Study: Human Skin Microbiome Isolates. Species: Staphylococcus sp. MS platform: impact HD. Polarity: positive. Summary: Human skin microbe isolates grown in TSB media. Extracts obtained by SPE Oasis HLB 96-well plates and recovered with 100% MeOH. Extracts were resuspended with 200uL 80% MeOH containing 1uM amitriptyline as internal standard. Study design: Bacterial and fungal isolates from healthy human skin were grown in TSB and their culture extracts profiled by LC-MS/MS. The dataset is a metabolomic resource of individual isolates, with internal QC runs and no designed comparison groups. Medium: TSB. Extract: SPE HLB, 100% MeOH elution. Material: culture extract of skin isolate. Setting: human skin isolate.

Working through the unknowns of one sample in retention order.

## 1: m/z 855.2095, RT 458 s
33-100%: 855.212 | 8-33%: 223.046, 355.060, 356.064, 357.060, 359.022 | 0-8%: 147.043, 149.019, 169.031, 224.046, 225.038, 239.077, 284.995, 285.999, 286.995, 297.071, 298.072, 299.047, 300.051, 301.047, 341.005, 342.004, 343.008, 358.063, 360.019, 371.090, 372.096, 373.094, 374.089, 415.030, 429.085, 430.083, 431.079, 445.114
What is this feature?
Tentative composition C42H40NaO18+. A better scan would help confirm this.

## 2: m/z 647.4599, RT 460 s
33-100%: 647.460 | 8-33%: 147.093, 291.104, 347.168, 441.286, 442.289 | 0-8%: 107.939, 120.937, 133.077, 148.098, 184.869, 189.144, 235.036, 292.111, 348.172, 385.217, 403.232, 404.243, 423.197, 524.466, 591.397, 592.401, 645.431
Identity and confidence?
Losses from the precursor: C4H8 to 591.397. Composition C42H64O3P+; not identified further. A better scan would help confirm this.

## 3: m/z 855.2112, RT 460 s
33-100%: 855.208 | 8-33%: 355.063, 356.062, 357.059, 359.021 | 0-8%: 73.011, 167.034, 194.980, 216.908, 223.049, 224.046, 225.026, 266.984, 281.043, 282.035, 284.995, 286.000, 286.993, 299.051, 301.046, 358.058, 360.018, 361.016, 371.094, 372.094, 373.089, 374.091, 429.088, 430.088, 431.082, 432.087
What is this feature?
Tentative composition C42H40NaO18+. A better scan would help confirm this.

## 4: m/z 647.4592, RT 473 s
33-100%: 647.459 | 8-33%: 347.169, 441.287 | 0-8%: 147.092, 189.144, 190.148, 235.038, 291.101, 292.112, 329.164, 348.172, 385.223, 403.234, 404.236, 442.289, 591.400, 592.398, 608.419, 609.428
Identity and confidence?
Tentative composition C42H64O3P+. The call may need more than this one scan.

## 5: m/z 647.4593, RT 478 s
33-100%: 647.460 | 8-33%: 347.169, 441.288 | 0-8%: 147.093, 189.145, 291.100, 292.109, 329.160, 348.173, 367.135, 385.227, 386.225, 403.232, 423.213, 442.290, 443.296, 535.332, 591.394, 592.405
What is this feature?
Tentative composition C42H64O3P+. The call may need more than this one scan.

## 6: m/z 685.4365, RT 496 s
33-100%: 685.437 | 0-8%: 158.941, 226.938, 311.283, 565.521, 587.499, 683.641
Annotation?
Composition C42H63NaO4P+; not identified further. Another ion of the same compound would help confirm this.

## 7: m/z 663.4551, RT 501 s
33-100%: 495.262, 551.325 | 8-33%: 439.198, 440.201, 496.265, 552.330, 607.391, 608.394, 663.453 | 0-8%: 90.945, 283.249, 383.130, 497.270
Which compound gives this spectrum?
Losses from the precursor: C4H8 to 607.391. Composition C42H64O4P+; not identified further. A better scan would help confirm this.

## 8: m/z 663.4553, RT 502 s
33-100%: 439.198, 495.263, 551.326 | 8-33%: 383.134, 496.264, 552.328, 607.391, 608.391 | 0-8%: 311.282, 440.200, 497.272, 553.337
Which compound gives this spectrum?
Losses from the precursor: C4H8 to 607.391. Composition C42H64O4P+; not identified further. A better scan would help confirm this.

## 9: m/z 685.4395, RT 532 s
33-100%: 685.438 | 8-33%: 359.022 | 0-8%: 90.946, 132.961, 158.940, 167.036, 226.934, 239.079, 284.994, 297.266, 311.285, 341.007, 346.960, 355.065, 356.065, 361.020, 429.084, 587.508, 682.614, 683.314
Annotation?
Tentative composition C42H63NaO4P+. Another ion of the same compound would help confirm this.

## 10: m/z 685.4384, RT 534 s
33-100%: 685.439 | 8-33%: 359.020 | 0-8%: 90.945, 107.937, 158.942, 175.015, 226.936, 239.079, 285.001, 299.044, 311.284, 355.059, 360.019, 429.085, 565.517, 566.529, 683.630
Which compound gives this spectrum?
Tentative composition C42H63NaO4P+. Another ion of the same compound would help confirm this.

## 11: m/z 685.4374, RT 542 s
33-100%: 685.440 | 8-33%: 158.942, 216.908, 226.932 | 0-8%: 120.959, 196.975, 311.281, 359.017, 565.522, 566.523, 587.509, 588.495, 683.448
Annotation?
Tentative composition C42H63NaO4P+. Another ion of the same compound would help confirm this.

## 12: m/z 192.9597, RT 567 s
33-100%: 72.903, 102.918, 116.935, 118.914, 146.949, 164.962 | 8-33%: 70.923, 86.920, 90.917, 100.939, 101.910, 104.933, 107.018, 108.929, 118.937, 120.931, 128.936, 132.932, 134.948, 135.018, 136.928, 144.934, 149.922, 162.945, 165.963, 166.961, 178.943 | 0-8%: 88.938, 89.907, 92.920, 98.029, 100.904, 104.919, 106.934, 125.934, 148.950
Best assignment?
Likely inorganic or metal-containing ion.

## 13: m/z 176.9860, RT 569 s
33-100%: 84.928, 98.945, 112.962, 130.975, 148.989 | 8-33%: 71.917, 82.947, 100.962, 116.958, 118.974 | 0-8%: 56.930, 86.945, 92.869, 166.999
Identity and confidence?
Likely inorganic or metal-containing ion.

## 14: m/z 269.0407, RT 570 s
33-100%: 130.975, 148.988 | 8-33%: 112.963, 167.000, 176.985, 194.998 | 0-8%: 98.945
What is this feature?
Likely inorganic or metal-containing ion.

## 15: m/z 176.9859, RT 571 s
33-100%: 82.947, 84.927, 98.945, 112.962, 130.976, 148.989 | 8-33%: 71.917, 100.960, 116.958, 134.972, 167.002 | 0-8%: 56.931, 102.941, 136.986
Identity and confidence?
Likely inorganic or metal-containing ion.

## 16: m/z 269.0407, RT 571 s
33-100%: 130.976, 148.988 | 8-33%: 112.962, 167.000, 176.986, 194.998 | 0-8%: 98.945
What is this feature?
Likely inorganic or metal-containing ion.
